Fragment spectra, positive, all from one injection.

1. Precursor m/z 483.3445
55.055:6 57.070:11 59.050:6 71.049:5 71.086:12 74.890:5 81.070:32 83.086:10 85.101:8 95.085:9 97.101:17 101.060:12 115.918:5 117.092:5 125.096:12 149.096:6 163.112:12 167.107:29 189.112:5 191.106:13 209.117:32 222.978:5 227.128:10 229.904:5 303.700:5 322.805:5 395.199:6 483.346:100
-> Tentative composition C29H48NaO4+. This ion alone may not settle the call. Estimated probability 0.60. Retention time: 421 s.
Annotated peaks: 55.055 = C4H7+ | 57.070 = C4H9+ | 59.050 = C3H7O+ | 71.049 = C4H7O+ | 71.086 = C5H11+ | 81.070 = C6H9+ | 83.086 = C6H11+ | 85.101 = C6H13+ | 95.085 = C7H11+ | 97.101 = C7H13+ | 101.060 = C5H9O2+ | 117.092 = C6H13O2+ | 125.096 = C8H13O+ | 149.096 = C10H13O+ | 163.112 = C11H15O+ | 167.107 = C10H15O2+ | 189.112 = C9H17O4+ | 191.106 = C12H15O2+ | 209.117 = C12H17O3+ | 227.128 = C12H19O4+ | 483.346 = C29H48NaO4+ precursor

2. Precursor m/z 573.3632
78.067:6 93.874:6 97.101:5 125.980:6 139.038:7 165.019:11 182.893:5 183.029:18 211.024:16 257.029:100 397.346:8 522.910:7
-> Tentative composition C30H53O10+. Estimated probability 0.66. Retention time: 420 s.
Annotated peaks: 97.101 = C7H13+ | 139.038 = C7H7O3+ | 165.019 = C8H5O4+ | 183.029 = C8H7O5+ | 211.024 = C9H7O6+ | 257.029 = C10H9O8+ | 397.346 = C28H45O+

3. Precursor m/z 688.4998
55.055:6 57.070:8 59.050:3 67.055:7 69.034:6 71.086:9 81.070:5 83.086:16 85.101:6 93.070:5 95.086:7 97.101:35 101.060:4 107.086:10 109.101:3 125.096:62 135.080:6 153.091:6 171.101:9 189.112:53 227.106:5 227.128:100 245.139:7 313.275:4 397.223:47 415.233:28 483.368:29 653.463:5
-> Tentative composition C37H70NO10+. Retention time: 426 s.
Annotated peaks: 55.055 = C4H7+ | 57.070 = C4H9+ | 67.055 = C5H7+ | 69.034 = C4H5O+ | 71.086 = C5H11+ | 81.070 = C6H9+ | 83.086 = C6H11+ | 85.101 = C6H13+ | 93.070 = C7H9+ | 95.086 = C7H11+ | 97.101 = C7H13+ | 101.060 = C5H9O2+ | 107.086 = C8H11+ | 125.096 = C8H13O+ | 135.080 = C9H11O+ | 153.091 = C9H13O2+ | 171.101 = C9H15O3+ | 189.112 = C9H17O4+ | 227.128 = C12H19O4+ | 245.139 = C12H21O5+ | 313.275 = C19H37O3+ | 415.233 = C21H35O8+ | 483.368 = C28H51O6+ | 653.463 = C37H65O9+ (H2O + NH3 lost)

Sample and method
Source: Homo sapiens
MS platform: Q Exactive
Preparation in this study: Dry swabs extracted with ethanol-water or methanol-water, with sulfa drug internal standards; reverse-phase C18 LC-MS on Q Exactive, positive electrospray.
Sample metadata: material: saliva swab; time: day 19; treatment: bacteriophage therapy with antibiotics; clinical group: Staphylococcus aureus device infection; extract: methanol-water (4:1); method: C18 reverse phase, positive ESI, Q Exactive
Dataset: Bacteriophage
MassIVE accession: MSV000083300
